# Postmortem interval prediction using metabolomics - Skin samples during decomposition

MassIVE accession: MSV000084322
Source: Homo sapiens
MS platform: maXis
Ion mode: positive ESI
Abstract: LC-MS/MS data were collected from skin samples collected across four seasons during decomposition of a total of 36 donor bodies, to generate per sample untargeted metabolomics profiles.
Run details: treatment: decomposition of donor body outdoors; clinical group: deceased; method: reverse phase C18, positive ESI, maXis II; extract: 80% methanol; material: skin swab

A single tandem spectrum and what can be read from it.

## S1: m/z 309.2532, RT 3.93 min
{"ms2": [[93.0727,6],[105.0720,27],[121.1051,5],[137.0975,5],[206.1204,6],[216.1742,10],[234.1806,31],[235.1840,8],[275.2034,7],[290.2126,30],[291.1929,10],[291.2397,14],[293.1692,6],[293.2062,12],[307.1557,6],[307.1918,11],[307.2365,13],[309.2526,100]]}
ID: Best ion formula, uncertain: C18H33N2O2+. This ion alone may not settle the call.
